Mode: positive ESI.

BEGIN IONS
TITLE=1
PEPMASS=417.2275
109.0630 20 C7H9O+
110.0716 15
111.0808 17 C7H11O+
123.0800 17 C8H11O+
140.0483 15
155.0702 45 C8H11O3+
159.1151 10 C12H15+
197.0810 100 C10H13O4+
198.0829 12
202.1375 16
END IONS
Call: The ion is C24H33O6+. Estimated probability 1.00. Eluted at 3.1 min.
Structure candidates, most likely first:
- 30% Penicyrone B, COc1c(C)c(C(C)(O)C=C(C)C(O)C(C)=CC2(C)OC(C)C3(C)OC23)oc(=O)c1C as [M+H-H2O]+
- 23% Verrucosidin, COc1c(C)c(C2(C)OC2C(C)=CC(C)=CC2(C)OC(C)C3(C)OC23)oc(=O)c1C as [M+H]+
- 17% Verrucosidinol, COc1c(C)c(C(C)(O)C(O)C(C)=CC(C)=CC2(C)OC(C)C3(C)OC23)oc(=O)c1C as [M+H-H2O]+
- 6% Methyl norpenicyrone, COc1cc(=O)oc(C(C)(O)C=C(C)C(OC)C(C)=CC2(C)OC(C)C3(C)OC23)c1C as [M+H-H2O]+
- 24% something else

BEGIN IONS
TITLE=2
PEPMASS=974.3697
133.0500 9 C5H9O4+
185.0812 100 C9H13O4+
186.0817 13
197.0764 11
227.0927 11 C11H15O5+
281.0976 9 C21H13O+
317.1217 12 C14H21O8+
347.1322 6 C15H23O9+
496.2026 6
944.3428 9
END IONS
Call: Tentative composition C40H64NO26+. Estimated probability 0.67. Eluted at 1.9 min.

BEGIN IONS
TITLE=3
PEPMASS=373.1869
147.0550 11 C8H7N2O+
198.0763 12 C9H12NO4+ (C10H13N3 lost)
254.0932 17 C14H12N3O2+ (C5H13NO2 lost)
268.1108 22 C15H14N3O2+ (C4H11NO2 lost)
282.1249 21 C16H16N3O2+ (C3H9NO2 lost)
296.1401 100 C17H18N3O2+ (C2H7NO2 lost)
297.1438 24
324.1370 66 C18H18N3O3+ (CH7NO lost)
325.1367 21
341.1614 16 C18H21N4O3+ (CH4O lost)
END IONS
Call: C19H25N4O4+; most likely C19H24N4O4 as [M+H]+. No structure assigned. Estimated probability 0.79. Eluted at 2.5 min.
Structure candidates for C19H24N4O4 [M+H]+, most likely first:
- 8% COC1(C(C)(C)C)NC(=O)C(CCC(N)=O)n2c1nc1ccccc1c2=O
- 6% aurantiomide A, COC1(CC(C)C)N=C(O)C(CCC(N)=O)n2c1nc1ccccc1c2=O
- 86% something else

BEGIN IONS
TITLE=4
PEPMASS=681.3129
240.1134 8 C14H14N3O+
268.1086 7 C15H14N3O2+
282.1236 5 C16H16N3O2+
296.1393 100 C17H18N3O2+
297.1432 20
324.1351 66
325.1384 10
341.1613 75
342.1643 11
END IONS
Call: C36H41N8O6+; most likely C18H20N4O3 as [2M+H]+. No structure assigned. Another ion of the same compound would help confirm this. Estimated probability 0.82. Eluted at 2.6 min.

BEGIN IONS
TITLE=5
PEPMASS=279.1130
91.0547 85 C7H7+ (C10H8N2O2 lost)
117.0594 49
120.0455 37 C7H6NO+ (C10H9NO lost)
130.0654 38 C9H8N+ (C8H7NO2 lost)
131.0659 12
132.0807 49 C9H10N+ (C8H5NO2 lost)
144.0436 14 C9H6NO+ (C8H9NO lost)
161.0702 16 C9H9N2O+ (C8H6O lost)
222.0916 10 C15H12NO+ (C2H3NO lost)
279.1125 100 C17H15N2O2+ (precursor)
END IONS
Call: Tentatively 3-benzylidene-4-methyl-1H-1,4-benzodiazepine-2,5-dione, CN1C(=O)c2ccccc2NC(=O)C1=Cc1ccccc1 (C17H14N2O2, [M+H]+). Class: Benzodiazepines. Estimated probability 0.53. Eluted at 2.8 min.
Structure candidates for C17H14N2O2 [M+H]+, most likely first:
- 53% 3-benzylidene-4-methyl-1H-1,4-benzodiazepine-2,5-dione, CN1C(=O)c2ccccc2NC(=O)C1=Cc1ccccc1
- 47% something else

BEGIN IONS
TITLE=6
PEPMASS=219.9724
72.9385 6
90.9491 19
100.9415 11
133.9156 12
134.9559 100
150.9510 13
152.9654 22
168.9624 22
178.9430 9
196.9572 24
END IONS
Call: Reads as iron adduct ion (FeC5H10NO3S+). Estimated probability 0.83. Eluted at 7.9 min.

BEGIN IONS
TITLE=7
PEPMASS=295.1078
90.0336 19 C6H4N+
121.0487 7
125.0985 8
146.0233 100
159.0557 7 C9H7N2O+ (C8H8O2 lost)
167.0693 7 C9H11O3+ (C8H4N2 lost)
174.9825 6
177.0694 9 C14H9+ (C3H6N2O3 lost)
180.0826 9 C13H10N+ (C4H5NO3 lost)
208.0941 12
END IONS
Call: [M+H]+ of C17H14N2O3, probably cyclopenin, CN1C(=O)c2ccccc2N=C(O)C12OC2c1ccccc1. Class: Benzodiazepines. Estimated probability 0.74. Eluted at 2.7 min.
Structure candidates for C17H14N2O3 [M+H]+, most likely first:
- 74% cyclopenin, CN1C(=O)c2ccccc2N=C(O)C12OC2c1ccccc1
- 26% something else

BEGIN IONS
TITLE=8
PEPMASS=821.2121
227.0587 4
287.0674 2
308.0287 8
373.0593 3
373.1075 27
374.1132 5
659.1593 26 C29H32NaO16+ (C6H10O5 lost)
660.1661 8
661.1560 3
821.2093 100 C35H42NaO21+ (precursor)
END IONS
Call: Likely CC(=O)OCC1OC(Oc2c(-c3ccc(O)cc3)oc3cc(OC4OC(CO)C(O)C(O)C4O)cc(O)c3c2=O)C(OC2OC(C)C(O)C(O)C2O)C(O)C1O or a close isomer (C35H42O21, [M+Na]+). Class: Flavonoids. Estimated probability 0.80. Eluted at 1.9 min.
Structure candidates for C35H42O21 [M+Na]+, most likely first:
- 80% CC(=O)OCC1OC(Oc2c(-c3ccc(O)cc3)oc3cc(OC4OC(CO)C(O)C(O)C4O)cc(O)c3c2=O)C(OC2OC(C)C(O)C(O)C2O)C(O)C1O
- 20% something else

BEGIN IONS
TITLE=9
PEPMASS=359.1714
171.0571 10 C10H7N2O+ (C8H16N2O3 lost)
211.0877 9 C13H11N2O+ (C5H12N2O3 lost)
240.1125 15 C14H14N3O+ (C4H9NO3 lost)
253.0807 15
268.1047 16
282.1249 24 C16H16N3O2+ (C2H7NO2 lost)
296.1388 100 C17H18N3O2+ (CH5NO2 lost)
297.1399 18
324.1353 57 C18H18N3O3+ (H2O + NH3 lost)
341.1622 13 C18H21N4O3+ (H2O lost)
END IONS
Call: Tentative composition C18H23N4O4+. Estimated probability 0.66. Eluted at 2.6 min.
Structure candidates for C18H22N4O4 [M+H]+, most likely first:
- 17% CC(C)(C)C1(O)NC(=O)C(CCC(N)=O)n2c1nc1ccccc1c2=O
- 8% aurantiomide B, CC(C)CC1(O)N=C(O)C(CCC(N)=O)n2c1nc1ccccc1c2=O
- 75% something else

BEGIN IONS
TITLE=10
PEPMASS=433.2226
98.0692 6
140.0433 13
147.1196 6
155.0712 86 C8H11O3+
163.1123 7 C11H15O+
165.0582 17
169.0966 7
197.0816 100 C10H13O4+
210.1070 6
240.1593 8
END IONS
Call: C24H33O7+; most likely C24H32O7 as [M+H]+. No structure assigned. Estimated probability 0.77. Eluted at 3.1 min.

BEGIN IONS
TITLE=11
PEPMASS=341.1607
211.0865 17 C13H11N2O+ (C5H10N2O2 lost)
213.0995 9 C8H13N4O3+ (C10H8 lost)
223.0839 9 C9H11N4O3+ (C9H10 lost)
226.0982 9 C13H12N3O+ (C5H9NO2 lost)
240.1117 18 C14H14N3O+ (C4H7NO2 lost)
254.0875 10
282.1214 9 C16H16N3O2+ (C2H5NO lost)
296.1395 100 C17H18N3O2+ (CH3NO lost)
297.1416 10
324.1350 32 C18H18N3O3+ (NH3 lost)
END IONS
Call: Tentatively aurantiomide C, CC(C)C=C1NC(=O)C(CCC(N)=O)n2c1nc1ccccc1c2=O (C18H20N4O3, [M+H]+). Class: Diazanaphthalenes. Estimated probability 0.53. Eluted at 2.6 min.
Structure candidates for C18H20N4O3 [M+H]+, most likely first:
- 53% aurantiomide C, CC(C)C=C1NC(=O)C(CCC(N)=O)n2c1nc1ccccc1c2=O
- 47% something else

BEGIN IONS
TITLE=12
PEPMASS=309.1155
74.9302 10
119.0479 13 C8H7O+ (C11H10O3 lost)
120.0544 8
152.9453 10
175.0399 100 C10H7O3+ (C9H10O lost)
176.0413 18
177.0436 6
188.9676 8
231.1030 69
248.9667 8
END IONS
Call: Tentative composition C19H17O4+. A better scan would help confirm this. Estimated probability 0.83. Eluted at 3.3 min.

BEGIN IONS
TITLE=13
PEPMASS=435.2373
97.0607 27
103.0527 13 C8H7+
111.0796 27 C7H11O+
123.0843 16
127.0740 38 C7H11O2+
155.0691 50 C8H11O3+
159.1163 24 C12H15+
175.1161 13
178.1339 19
197.0808 100 C10H13O4+
END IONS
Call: C24H35O7+; most likely C24H34O7 as [M+H]+. No structure assigned. Estimated probability 0.81. Eluted at 3.0 min.
Structure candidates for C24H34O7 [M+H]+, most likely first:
- 30% Verrucosidinol, COc1c(C)c(C(C)(O)C(O)C(C)=CC(C)=CC2(C)OC(C)C3(C)OC23)oc(=O)c1C
- 30% Penicyrone B, COc1c(C)c(C(C)(O)C=C(C)C(O)C(C)=CC2(C)OC(C)C3(C)OC23)oc(=O)c1C
- 40% something else

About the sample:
MS platform: Maxis II HD Bruker q-TOF
Study design: A spectral library of natural product standards from the NIH NGC collection, analysed by untargeted LC-MS/MS in positive ionization mode. Each run is a pooled well of pure compounds from a 96-well plate, so there are no experimental groups to compare.
Preparation in this study: Pooled pure compounds per plate column, analysed by LC-ESI-MS/MS on a Maxis II HD Bruker q-TOF in positive mode with one LC method.
Run type: standard
Material: 2-[(2-amino-3-methylbutanoyl)amino]-3-phenylpropanoic acid
Dataset: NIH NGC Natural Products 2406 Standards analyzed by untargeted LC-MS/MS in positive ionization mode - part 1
Tags: Natural Products, NIH, Standards, Spectral libraries, Pure compounds
Accession: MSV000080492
